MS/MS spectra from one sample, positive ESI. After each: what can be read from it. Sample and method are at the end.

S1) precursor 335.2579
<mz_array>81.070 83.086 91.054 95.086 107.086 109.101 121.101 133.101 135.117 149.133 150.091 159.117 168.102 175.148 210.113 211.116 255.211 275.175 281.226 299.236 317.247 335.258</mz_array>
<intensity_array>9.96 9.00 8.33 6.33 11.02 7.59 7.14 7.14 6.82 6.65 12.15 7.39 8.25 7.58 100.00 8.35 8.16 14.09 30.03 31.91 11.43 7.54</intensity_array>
Composition C21H35O3+; not identified further. Some main peaks are unassigned, so the spectrum may be mixed. Retention 224 s.

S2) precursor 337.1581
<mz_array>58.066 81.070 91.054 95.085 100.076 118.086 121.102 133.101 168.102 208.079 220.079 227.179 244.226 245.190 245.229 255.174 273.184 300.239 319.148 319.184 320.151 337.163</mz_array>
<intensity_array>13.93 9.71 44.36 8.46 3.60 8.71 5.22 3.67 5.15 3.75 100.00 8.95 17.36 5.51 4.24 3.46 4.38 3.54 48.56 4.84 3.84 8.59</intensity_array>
<label>"C3H8N+" "C6H9+" "C7H7+" "C7H11+" "" "C5H12NO2+" "C9H13+" "" "C9H14NO2+" "" "C12H14NOS+" "" "" "C17H25O+" "" "" "" "" "C17H23N2O2S+" "" "" ""</label>
Ion C17H25N2O3S+, likely [M+H]+ of C17H24N2O3S; structure open. This scan alone may not settle the call. Estimated probability 0.71. Retention 222 s.

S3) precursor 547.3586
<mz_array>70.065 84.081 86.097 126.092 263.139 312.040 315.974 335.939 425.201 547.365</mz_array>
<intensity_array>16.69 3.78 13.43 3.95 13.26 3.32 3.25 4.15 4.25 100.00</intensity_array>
Small ions: 86.097 C5H12N+, 84.081 C5H10N+, 70.065 C4H8N+. Ranked ion formulas (unconfirmed): C27H51N2O9+, score 0.17. Retention 223 s.

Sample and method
Organism: Rattus norvegicus
Instrument: maXis
Material: feces
Method: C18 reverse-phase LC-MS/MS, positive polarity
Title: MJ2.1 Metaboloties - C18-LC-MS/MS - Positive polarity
